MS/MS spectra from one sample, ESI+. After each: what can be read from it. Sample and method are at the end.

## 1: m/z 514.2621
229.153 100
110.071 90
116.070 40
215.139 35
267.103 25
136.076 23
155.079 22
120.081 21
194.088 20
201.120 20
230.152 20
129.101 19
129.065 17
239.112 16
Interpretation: By mass alone: 129.065 C5H9N2O2+, 116.070 C5H10NO2+, 110.071 C5H8N3+. Formula: undetermined. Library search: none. Observed at 177 s.

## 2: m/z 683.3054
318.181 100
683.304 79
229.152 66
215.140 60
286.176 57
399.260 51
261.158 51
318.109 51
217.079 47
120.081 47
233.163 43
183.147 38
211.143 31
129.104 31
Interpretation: By mass alone: 120.081 C8H10N+. Formula: undetermined. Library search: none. Observed at 229 s.

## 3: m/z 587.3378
229.116 100
143.117 92 C7H15N2O+
201.122 84 C9H17N2O3+
171.112 77 C8H15N2O2+
243.170 72 C12H23N2O3+
86.097 55 C5H12N+
270.181 54 C13H24N3O3+
215.138 48 C10H19N2O3+
300.152 44
399.222 31 C18H31N4O6+
343.159 29 C14H23N4O6+
136.074 27 C6H8N4+•
132.099 25
129.104 24
Interpretation: Ion formula probably C26H47N6O9+. Observed at 226 s.

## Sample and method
Species: Homo sapiens
Mass spectrometer: maXis
This injection: material: sputum; method: Bruker maXis Impact II, C18 reversed-phase LC-MS/MS; extract: ethyl acetate and methanol; clinical group: cystic fibrosis
Data set: Longitudinal CF Sputum Samples
Repository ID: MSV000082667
